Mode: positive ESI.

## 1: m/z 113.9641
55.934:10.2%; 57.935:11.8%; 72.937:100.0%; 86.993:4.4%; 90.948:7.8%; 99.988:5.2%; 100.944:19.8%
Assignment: Reads as inorganic or metal-containing ion. (p = 0.80). Retention 27.7 min.

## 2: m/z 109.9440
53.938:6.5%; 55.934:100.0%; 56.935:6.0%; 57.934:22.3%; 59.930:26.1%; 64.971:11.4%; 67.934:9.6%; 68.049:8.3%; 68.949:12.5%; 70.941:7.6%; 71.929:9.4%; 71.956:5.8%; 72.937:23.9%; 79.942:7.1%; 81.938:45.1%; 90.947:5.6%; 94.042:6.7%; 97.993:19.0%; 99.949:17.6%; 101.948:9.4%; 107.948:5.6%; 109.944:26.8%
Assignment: Reads as inorganic or metal-containing ion. (p = 0.80). Retention 27.7 min.

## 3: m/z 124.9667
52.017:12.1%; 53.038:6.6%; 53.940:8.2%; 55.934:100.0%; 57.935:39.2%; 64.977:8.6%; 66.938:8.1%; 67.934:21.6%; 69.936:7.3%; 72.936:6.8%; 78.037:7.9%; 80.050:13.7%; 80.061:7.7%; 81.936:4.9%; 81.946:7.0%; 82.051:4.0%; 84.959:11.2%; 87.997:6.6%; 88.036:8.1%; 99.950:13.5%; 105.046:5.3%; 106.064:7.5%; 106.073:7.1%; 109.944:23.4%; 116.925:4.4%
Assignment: Reads as inorganic or metal-containing ion. (p = 0.80). Retention 27.7 min.

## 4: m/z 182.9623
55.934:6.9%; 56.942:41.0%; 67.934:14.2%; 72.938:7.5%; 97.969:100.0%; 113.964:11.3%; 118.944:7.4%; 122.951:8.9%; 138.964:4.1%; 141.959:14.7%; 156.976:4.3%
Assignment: Reads as inorganic or metal-containing ion. (p = 0.80). Retention 27.7 min.

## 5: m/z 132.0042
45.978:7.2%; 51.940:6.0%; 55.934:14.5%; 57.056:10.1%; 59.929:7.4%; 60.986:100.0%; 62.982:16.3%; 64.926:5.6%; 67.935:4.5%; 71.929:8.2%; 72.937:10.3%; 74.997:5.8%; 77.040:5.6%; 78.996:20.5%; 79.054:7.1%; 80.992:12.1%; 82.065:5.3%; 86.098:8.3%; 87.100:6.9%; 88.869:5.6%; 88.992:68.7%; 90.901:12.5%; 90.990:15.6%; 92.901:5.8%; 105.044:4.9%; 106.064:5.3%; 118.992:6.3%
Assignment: No confident formula. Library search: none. Retention 27.7 min.

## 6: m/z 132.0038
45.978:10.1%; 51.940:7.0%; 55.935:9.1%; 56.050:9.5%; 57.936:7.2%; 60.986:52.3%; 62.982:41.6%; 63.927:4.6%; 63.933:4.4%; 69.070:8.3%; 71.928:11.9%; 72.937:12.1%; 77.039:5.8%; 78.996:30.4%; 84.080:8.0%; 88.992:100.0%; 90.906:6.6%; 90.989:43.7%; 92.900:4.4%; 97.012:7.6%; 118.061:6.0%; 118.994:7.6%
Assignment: No confident formula. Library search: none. Retention 27.7 min.

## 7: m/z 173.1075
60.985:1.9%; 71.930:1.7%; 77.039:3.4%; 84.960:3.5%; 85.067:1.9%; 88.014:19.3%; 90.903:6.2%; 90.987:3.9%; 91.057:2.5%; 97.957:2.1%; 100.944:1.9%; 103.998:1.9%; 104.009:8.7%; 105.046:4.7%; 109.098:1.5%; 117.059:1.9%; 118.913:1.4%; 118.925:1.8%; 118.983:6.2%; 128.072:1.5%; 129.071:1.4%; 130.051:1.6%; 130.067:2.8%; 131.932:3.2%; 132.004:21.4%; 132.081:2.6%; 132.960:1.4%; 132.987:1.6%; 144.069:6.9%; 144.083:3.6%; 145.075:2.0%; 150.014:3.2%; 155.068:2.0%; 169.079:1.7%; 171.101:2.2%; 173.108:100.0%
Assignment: Best ion formula, uncertain: C11H13N2+. A better scan would help confirm this. Retention 27.7 min.

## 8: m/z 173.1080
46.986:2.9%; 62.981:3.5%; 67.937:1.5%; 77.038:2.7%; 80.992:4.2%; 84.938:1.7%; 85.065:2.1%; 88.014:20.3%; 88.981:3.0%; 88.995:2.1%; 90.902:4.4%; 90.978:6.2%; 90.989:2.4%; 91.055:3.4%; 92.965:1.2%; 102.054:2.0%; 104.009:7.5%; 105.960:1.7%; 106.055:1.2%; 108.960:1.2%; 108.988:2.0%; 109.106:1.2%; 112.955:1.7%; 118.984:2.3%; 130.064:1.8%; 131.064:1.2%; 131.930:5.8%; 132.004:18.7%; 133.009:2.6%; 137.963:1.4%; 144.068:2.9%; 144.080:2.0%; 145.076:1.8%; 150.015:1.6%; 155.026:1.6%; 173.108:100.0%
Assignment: Best ion formula, uncertain: C11H13N2+. A better scan would help confirm this. Retention 27.7 min.

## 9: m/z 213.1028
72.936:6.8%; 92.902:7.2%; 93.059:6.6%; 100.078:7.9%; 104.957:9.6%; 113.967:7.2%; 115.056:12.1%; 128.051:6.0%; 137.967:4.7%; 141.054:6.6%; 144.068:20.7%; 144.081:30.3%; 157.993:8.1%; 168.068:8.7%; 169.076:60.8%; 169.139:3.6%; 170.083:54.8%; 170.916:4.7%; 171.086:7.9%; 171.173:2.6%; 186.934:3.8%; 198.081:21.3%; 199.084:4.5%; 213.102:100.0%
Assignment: Tentatively Harmine, COc1ccc2c(c1)[nH]c1c(C)nccc12 (C13H12N2O, [M+H]+). A better scan would help confirm this. (p = 0.53). Retention 27.7 min.
Peak assignments: m/z 213.102 precursor | m/z 170.083 C11H10N2+• | m/z 169.076 C11H9N2+ loss of C2H4O | m/z 168.068 C11H8N2+• | m/z 144.081 C10H10N+ loss of C3H3NO | m/z 144.068 C9H8N2+•
Ranked candidates for C13H12N2O [M+H]+: 0.53 Harmine, COc1ccc2c(c1)[nH]c1c(C)nccc12 | 0.06 6-Methoxyharman, COc1ccc2[nH]c3c(C)nccc3c2c1 | 0.41 something else

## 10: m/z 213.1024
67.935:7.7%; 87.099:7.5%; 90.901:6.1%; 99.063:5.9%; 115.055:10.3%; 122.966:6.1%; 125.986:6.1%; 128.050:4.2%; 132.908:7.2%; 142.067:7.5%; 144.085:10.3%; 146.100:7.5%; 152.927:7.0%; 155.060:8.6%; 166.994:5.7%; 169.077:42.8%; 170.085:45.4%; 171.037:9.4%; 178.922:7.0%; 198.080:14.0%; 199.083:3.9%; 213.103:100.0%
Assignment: Likely formula C13H12N2O ([M+H]+, ion C13H13N2O+). Retention 27.8 min.

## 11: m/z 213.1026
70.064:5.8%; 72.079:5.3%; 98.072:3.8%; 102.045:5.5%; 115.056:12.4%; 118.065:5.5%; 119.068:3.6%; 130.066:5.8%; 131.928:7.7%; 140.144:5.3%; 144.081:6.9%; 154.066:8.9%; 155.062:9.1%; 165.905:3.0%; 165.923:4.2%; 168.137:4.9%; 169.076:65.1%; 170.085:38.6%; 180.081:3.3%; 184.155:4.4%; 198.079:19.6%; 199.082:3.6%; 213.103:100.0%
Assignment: Likely Harmine, COc1ccc2c(c1)[nH]c1c(C)nccc12 (C13H12N2O, [M+H]+). (p = 0.83). Retention 27.8 min.
Peak assignments: m/z 213.103 precursor | m/z 198.079 C12H10N2O+• | m/z 170.085 C11H10N2+• | m/z 169.076 C11H9N2+ loss of C2H4O | m/z 154.066 C11H8N+ loss of C2H5NO | m/z 144.081 C10H10N+ loss of C3H3NO | m/z 130.066 C9H8N+ loss of C4H5NO | m/z 118.065 C8H8N+ loss of C5H5NO
Ranked candidates for C13H12N2O [M+H]+: 0.83 Harmine, COc1ccc2c(c1)[nH]c1c(C)nccc12 | 0.17 something else

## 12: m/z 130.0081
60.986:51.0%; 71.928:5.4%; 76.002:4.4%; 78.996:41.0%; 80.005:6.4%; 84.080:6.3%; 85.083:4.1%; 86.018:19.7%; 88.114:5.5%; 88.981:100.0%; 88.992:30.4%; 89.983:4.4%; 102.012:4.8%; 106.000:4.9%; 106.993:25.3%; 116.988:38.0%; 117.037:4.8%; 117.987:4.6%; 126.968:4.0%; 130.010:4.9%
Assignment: Precursor loses CO2 to 86.018. No confident formula. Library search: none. Retention 27.8 min.

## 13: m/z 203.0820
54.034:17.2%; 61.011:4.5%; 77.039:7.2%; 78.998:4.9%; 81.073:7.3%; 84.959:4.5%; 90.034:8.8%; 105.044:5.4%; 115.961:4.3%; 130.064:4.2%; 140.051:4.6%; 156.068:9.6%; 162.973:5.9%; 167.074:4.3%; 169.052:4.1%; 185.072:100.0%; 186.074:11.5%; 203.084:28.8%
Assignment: Tentatively Vasicinone, O=c1c2ccccc2nc2n1CCC2O (C11H10N2O2, [M+H]+). A better scan would help confirm this. (p = 0.53). Retention 27.8 min.
Peak assignments: m/z 203.084 precursor | m/z 185.072 C11H9N2O+ loss of H2O | m/z 130.064 C9H8N+ loss of C2H3NO2 | m/z 105.044 C6H5N2+ loss of C5H6O2 | m/z 90.034 C6H4N+ | m/z 77.039 C6H5+ | m/z 54.034 C3H4N+
Ranked candidates for C11H10N2O2 [M+H]+: 0.53 Vasicinone, O=c1c2ccccc2nc2n1CCC2O | 0.47 something else

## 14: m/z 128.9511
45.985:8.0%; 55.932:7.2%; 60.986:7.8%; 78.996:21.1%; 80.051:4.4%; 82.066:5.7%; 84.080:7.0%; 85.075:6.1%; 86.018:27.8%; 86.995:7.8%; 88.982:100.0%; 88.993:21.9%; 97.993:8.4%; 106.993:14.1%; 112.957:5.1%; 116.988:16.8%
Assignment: Reads as inorganic or metal-containing ion. (p = 0.80). Retention 27.8 min.

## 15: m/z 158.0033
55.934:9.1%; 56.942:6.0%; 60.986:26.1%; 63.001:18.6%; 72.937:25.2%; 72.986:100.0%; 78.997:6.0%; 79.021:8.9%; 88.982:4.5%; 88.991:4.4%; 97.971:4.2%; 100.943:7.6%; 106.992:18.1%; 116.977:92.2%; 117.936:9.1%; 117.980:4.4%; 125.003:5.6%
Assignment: Reads as inorganic or metal-containing ion. (p = 0.80). Retention 27.8 min.

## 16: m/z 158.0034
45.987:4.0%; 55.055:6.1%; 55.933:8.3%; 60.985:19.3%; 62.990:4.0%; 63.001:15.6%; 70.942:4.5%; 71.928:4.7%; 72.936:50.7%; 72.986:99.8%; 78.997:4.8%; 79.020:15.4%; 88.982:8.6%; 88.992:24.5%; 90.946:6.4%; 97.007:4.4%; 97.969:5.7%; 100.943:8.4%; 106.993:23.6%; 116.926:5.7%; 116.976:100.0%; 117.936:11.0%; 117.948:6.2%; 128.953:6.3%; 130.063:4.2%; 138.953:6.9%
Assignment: Reads as inorganic or metal-containing ion. (p = 0.80). Retention 27.8 min.

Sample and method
Species: Pseudomonas aeruginosa
MS platform: timsTOF Pro
Preparation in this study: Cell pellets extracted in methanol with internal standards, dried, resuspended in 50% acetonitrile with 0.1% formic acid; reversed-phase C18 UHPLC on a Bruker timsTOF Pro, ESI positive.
Time: grown to OD600 about 2
Material: bacterial cell pellet
Extract: methanol
Medium: LB medium
Strain: isolate CH4591
Method: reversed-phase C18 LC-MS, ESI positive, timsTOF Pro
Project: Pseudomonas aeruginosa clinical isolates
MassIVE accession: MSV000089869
